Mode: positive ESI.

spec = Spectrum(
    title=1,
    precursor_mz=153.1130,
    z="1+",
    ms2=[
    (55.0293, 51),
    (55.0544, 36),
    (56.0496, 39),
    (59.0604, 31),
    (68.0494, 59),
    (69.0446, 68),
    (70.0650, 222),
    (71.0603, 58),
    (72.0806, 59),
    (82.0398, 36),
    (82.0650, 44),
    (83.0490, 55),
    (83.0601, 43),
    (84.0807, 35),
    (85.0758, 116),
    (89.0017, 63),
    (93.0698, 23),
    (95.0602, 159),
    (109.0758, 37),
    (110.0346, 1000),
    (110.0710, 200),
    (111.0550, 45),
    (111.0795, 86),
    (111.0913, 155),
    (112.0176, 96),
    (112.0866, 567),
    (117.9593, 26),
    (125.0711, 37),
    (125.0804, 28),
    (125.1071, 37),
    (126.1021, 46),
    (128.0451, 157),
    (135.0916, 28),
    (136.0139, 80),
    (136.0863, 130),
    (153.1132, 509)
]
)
Ion formula C7H13N4+; adduct and structure open. Confidence 0.94. It comes off at 216 s.

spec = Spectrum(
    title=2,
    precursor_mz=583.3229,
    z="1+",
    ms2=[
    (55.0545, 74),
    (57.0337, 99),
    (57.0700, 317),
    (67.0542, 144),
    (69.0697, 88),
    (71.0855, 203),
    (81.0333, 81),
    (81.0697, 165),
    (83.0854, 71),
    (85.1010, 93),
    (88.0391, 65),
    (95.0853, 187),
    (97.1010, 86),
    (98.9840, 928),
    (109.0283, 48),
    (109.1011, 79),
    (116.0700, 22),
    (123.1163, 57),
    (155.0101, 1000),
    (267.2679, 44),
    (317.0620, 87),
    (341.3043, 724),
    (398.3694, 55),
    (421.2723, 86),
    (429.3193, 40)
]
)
Probably LPI 18:0, C27H53O12P, as [M+H-H2O]+. Confidence 0.85. It comes off at 226 s.

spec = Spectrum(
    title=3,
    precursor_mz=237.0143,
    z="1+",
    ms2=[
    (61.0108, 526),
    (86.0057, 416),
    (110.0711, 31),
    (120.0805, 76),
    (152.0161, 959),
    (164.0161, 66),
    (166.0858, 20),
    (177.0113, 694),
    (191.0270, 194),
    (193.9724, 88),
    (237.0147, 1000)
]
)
Tentatively 2-(4,5-dihydro-1,3-thiazol-2-yl)-1,3-benzothiazol-6-ol, Oc1ccc2nc(C3=NCCS3)sc2c1 (C10H8N2OS2, [M+H]+). Class: Benzothiazoles. Confidence 0.50. It comes off at 222 s.
Structure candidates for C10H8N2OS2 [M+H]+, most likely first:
  2-(4,5-dihydro-1,3-thiazol-2-yl)-1,3-benzothiazol-6-ol, Oc1ccc2nc(C3=NCCS3)sc2c1: 0.50
  2-(4,5-dihydro-1,3-thiazol-2-yl)-1,2-benzothiazol-3-one, O=c1c2ccccc2sn1C1=NCCS1: 0.04
  2-(4,5-dihydro-1,3-thiazol-2-yl)-1,3-benzothiazol-4-ol, Oc1cccc2sc(C3=NCCS3)nc12: 0.04
  none of these: 0.42

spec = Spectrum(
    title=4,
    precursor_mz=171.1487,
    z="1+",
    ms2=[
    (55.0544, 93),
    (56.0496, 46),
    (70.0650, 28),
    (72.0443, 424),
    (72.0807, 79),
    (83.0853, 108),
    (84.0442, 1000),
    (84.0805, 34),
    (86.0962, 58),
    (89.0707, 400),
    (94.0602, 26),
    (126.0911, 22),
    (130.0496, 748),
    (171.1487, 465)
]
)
Tentative composition C9H19N2O+. Confidence 0.57. It comes off at 227 s.

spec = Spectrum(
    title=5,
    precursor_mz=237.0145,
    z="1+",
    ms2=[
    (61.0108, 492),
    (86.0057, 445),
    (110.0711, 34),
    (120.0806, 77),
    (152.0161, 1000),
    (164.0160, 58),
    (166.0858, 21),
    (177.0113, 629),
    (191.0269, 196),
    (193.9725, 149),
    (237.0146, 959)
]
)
Tentatively 2-(4,5-dihydro-1,3-thiazol-2-yl)-1,3-benzothiazol-6-ol, Oc1ccc2nc(C3=NCCS3)sc2c1 (C10H8N2OS2, [M+H]+). Confidence 0.55. It comes off at 201 s.
Structure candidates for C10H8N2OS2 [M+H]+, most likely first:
  2-(4,5-dihydro-1,3-thiazol-2-yl)-1,3-benzothiazol-6-ol, Oc1ccc2nc(C3=NCCS3)sc2c1: 0.55
  2-(4,5-dihydro-1,3-thiazol-2-yl)-1,3-benzothiazol-4-ol, Oc1cccc2sc(C3=NCCS3)nc12: 0.07
  none of these: 0.38

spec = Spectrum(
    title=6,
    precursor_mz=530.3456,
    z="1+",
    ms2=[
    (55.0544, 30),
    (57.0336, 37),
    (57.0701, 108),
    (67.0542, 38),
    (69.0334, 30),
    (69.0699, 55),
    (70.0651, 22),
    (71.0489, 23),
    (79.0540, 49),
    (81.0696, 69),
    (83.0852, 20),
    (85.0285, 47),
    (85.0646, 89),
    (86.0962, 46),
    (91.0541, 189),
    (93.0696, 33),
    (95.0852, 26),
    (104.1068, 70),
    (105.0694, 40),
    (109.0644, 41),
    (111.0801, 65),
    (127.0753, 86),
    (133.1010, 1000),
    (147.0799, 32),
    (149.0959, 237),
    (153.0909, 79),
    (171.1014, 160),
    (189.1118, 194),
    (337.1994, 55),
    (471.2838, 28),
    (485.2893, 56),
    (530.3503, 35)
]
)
C31H48NO6+; most likely C31H44O6 as [M+NH4]+. No structure assigned. Class: Benzene and substituted derivatives. Confidence 0.90. It comes off at 202 s.

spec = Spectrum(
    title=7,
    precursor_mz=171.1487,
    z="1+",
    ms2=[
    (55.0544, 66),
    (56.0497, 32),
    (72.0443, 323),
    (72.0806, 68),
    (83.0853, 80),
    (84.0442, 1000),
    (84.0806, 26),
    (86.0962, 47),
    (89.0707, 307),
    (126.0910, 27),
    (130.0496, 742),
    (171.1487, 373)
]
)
Tentative composition C9H19N2O+. Confidence 0.57. It comes off at 216 s.

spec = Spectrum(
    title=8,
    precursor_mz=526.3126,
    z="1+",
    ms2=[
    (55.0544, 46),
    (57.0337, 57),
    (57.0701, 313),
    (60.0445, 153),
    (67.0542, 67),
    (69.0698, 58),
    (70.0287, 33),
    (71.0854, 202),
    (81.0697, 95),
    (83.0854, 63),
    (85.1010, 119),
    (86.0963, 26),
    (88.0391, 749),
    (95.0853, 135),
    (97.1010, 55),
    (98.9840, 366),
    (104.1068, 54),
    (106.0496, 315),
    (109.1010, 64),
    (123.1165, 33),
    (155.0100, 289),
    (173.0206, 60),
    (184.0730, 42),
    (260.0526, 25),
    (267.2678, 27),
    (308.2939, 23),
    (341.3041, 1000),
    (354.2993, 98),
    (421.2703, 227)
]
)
Tentatively the lipid LPS 18:0 (C24H48NO9P, [M+H]+). Confidence 0.70. It comes off at 211 s.

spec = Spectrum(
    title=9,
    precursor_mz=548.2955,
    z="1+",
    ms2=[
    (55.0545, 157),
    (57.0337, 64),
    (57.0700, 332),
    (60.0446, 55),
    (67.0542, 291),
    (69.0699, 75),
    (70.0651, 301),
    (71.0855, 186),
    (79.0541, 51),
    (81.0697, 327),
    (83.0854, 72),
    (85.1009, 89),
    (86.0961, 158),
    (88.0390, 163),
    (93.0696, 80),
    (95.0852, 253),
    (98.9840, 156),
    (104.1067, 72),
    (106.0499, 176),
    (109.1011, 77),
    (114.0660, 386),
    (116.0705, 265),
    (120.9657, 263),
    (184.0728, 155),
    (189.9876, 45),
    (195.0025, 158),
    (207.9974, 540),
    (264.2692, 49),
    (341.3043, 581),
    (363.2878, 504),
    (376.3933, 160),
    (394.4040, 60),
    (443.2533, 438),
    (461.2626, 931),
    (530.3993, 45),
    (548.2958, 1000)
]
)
Probably LPS 18:0, C24H48NO9P, as [M+Na]+. Confidence 0.89. It comes off at 223 s.

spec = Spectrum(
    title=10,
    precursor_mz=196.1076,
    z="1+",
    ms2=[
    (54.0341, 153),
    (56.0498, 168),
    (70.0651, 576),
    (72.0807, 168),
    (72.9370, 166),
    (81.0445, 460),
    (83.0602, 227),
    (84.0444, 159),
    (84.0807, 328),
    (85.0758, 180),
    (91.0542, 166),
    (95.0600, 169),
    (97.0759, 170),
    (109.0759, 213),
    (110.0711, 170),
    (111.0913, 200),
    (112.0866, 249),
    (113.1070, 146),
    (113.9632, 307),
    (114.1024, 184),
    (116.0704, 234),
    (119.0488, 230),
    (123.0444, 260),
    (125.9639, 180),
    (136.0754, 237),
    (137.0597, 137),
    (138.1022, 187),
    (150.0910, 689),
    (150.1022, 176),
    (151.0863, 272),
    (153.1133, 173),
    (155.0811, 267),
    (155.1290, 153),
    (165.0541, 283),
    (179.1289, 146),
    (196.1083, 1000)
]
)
Tentative composition C9H14N3O2+. Confidence 0.76. It comes off at 223 s.

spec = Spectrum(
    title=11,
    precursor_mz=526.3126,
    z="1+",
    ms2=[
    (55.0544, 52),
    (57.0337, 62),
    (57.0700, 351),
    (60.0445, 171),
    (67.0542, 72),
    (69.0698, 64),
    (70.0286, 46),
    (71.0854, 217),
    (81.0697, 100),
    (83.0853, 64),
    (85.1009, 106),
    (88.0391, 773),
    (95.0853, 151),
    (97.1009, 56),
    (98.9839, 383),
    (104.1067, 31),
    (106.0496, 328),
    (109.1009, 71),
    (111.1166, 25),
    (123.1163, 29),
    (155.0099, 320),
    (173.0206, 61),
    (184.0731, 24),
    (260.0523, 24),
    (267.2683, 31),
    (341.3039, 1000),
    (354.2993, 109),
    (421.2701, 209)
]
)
Tentatively the lipid LPS 18:0 (C24H48NO9P, [M+H]+). Confidence 0.70. It comes off at 232 s.

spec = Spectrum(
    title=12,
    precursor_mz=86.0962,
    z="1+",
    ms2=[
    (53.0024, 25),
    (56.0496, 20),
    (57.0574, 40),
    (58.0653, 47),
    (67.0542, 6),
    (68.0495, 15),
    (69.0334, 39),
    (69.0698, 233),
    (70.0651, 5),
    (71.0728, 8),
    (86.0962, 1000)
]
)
C5H12N+; most likely C5H11N as [M+H]+. No structure assigned. Confidence 0.76. It comes off at 221 s.

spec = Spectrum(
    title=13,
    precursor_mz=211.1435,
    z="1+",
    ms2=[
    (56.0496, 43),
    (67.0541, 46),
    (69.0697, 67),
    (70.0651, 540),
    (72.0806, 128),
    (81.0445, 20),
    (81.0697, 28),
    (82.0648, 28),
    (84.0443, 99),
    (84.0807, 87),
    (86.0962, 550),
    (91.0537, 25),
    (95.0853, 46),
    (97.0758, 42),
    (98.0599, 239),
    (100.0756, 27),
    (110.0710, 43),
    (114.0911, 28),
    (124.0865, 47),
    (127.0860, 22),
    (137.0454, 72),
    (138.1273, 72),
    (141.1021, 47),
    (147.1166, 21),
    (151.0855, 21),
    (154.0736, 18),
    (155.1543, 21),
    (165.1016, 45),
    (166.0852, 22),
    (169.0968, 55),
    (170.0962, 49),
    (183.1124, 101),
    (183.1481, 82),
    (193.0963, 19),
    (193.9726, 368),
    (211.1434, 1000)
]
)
[M+H]+ of C11H18N2O2; probably Cyclo(proline-leucine), CC(C)CC1NC(=O)C2CCCN2C1=O or a near isomer. Confidence 0.83. It comes off at 217 s.
Structure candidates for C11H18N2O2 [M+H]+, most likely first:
  Cyclo(proline-leucine), CC(C)CC1NC(=O)C2CCCN2C1=O: 0.34
  none of these: 0.66

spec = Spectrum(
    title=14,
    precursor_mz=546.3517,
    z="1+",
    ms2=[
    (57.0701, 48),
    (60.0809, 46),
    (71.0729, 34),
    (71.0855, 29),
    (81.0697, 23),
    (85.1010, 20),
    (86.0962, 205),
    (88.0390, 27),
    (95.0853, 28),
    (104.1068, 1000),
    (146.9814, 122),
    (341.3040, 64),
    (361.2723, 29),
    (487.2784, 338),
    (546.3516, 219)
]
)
C26H54NNaO7P+; most likely C26H54NO7P as [M+Na]+. No structure assigned. Class: Glycerophospholipids. Confidence 0.98. It comes off at 203 s.

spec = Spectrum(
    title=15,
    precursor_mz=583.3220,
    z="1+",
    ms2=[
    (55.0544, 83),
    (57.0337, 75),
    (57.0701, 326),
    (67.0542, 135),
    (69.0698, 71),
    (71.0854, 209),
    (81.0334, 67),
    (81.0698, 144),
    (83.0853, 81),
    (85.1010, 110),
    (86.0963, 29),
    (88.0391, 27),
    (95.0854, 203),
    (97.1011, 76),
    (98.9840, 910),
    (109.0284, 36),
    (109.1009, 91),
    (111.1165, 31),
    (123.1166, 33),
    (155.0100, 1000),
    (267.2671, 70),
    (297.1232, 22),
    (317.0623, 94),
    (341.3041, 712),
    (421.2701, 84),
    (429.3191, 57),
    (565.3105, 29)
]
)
Probably LPI 18:0, C27H53O12P, as [M+H-H2O]+. Confidence 0.85. It comes off at 204 s.

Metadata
Organism or sample type: Mus musculus
Instrument: Q Exactive
Health: healthy
Distance from anus: 50 cm
Treatment: uninfected control
Material: small intestine tissue
Time: 12 days post infection
Method: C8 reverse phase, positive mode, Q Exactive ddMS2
Setting: duodenum
Data set: Mice GIMap Small-Intestine Positive
